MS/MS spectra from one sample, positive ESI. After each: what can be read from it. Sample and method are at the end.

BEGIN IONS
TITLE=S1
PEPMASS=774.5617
630.4263 10 C34H63O8P+•
621.5344 19
620.5304 61 C39H73O3P+•
619.5294 100 C39H71O5+ (loss of C3H10NO4P)
582.3539 10
575.5024 33 C37H67O4+ (loss of C5H14NO5P)
396.3192 20
395.3187 66 C27H41NO+•
381.3026 42 C26H39NO+•
368.2854 11
367.2839 27 C22H39O4+
317.1996 11 C19H27NO3+•
307.2635 12 C20H35O2+
184.0719 64 C9H12O4+•
END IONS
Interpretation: Tentative composition C42H81NO9P+. Likely class: Glycerophospholipids. Estimated probability 0.74. Retention time: 9.0 min.

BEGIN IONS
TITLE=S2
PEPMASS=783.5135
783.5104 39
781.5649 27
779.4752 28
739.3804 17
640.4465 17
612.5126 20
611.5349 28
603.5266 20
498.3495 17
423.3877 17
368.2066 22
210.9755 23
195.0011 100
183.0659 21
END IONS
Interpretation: Tentative composition C41H77NaO10P+. Retention time: 11.2 min.

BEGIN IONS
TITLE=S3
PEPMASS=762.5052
762.5118 28 precursor
723.4893 11
625.5184 19
603.5324 21
577.5102 5
576.5050 32
575.5047 100 C37H67O4+ (loss of C4H7NNaO4P)
339.2870 5 C19H40NaO3+
311.2548 3
265.2504 9 C16H34NaO+
END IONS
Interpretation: A weak lead: PE 36:4, C41H74NO8P, [M+Na]+. This scan alone may not settle the call. Estimated probability 0.67. Retention time: 10.7 min.

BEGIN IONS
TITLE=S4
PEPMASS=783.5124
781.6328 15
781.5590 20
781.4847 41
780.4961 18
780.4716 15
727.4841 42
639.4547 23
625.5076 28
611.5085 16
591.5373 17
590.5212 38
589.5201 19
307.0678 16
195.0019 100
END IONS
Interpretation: Tentative composition C41H77NaO10P+. Retention time: 11.6 min.

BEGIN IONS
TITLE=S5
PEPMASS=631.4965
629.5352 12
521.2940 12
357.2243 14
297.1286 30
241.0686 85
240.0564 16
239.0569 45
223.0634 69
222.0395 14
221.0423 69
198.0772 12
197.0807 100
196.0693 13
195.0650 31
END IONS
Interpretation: Tentative composition C35H68NO8+. What was isolated is the M+1 isotope of that ion. Retention time: 10.2 min.

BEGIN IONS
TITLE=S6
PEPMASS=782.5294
782.5310 28 precursor
780.5763 8
741.5140 9
740.4827 28 C38H72NNaO9P+ (loss of C3H6)
739.4878 100 C39H73NaO9P+ (loss of C2H5N)
726.5464 10
725.5354 9
721.4786 10 C39H71NaO8P+ (loss of C2H7NO)
642.5192 21
641.5127 32
619.5084 10
441.2324 25
345.2787 21 C23H37O2+
184.0714 68
END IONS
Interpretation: Tentative composition C41H78NNaO9P+. Another ion of the same compound would help confirm this. Estimated probability 0.84. Retention time: 8.8 min.

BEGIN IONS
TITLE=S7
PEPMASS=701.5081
701.5092 13 precursor
699.4507 4
564.5078 18
563.5024 100 C36H67O4+ (loss of C3H7O4P)
325.2739 5 C20H37O3+
313.2750 4
239.2374 3
END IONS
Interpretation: Tentative composition C39H74O8P+. Another ion of the same compound would help confirm this. Estimated probability 0.67. Retention time: 10.0 min.

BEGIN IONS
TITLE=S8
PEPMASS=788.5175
788.5150 100 precursor
785.5107 9
634.4354 9
506.2537 11
503.3153 8
441.2370 8 C21H39NaO6P+
440.4081 11 C27H54NO3+
395.3198 9 C27H41NO+•
279.1956 9 C17H27O3+
223.0904 8
220.1363 9
198.9751 19
194.9949 9
167.9829 13 C4H4NNaO3P+
END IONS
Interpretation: Tentative composition C43H76NNaO8P+. Another ion of the same compound would help confirm this. Estimated probability 0.67. Retention time: 10.6 min.

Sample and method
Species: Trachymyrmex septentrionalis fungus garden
Mass spectrometer: maXis
Method: C18 reversed phase, ESI, maXis Q-TOF
Material: fungus garden
Extract: dichloromethane/methanol
Dataset: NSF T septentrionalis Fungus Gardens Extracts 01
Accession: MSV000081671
